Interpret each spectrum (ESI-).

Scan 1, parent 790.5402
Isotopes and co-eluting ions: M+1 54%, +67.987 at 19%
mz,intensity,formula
59.0140,13,C2H3O2-
78.9587,8,O3P-
132.9760,2,
135.8848,2,
140.0119,11,C2H7NO4P-
196.0387,11,C5H11NO5P-
229.1964,4,C17H25-
255.2327,3,
281.2498,9,C18H33O2-
283.2674,85,
284.2681,7,
300.9611,14,
308.9046,3,
327.2335,63,C22H31O2-
328.2362,7,
480.3105,7,C23H47NO7P-
730.5927,4,
769.7664,2,
773.7275,3,
790.5410,100,C45H77NO8P- precursor
ID: Composition C45H77NO8P-; not identified further. Likely class: Glycerophospholipids. (p = 0.99). Retention 550 s. CE 28.

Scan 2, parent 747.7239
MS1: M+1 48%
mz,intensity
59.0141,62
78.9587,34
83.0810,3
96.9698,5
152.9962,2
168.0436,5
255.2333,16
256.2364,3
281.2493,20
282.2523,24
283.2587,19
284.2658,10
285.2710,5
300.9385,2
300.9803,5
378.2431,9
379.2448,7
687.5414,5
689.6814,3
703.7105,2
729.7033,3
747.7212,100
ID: Composition C49H95O4-; not identified further. This scan alone may not settle the call. Retention 544 s. CE 28.

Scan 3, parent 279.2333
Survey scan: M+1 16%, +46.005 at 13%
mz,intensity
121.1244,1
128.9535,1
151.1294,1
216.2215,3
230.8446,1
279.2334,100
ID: Ion formula probably C18H31O2-. Possibly formed in the source. Retention 552 s. CE 28.

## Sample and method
Species: Mus musculus
Mass spectrometer: Thermo Q Exactive HF hybrid Orbitrap
Study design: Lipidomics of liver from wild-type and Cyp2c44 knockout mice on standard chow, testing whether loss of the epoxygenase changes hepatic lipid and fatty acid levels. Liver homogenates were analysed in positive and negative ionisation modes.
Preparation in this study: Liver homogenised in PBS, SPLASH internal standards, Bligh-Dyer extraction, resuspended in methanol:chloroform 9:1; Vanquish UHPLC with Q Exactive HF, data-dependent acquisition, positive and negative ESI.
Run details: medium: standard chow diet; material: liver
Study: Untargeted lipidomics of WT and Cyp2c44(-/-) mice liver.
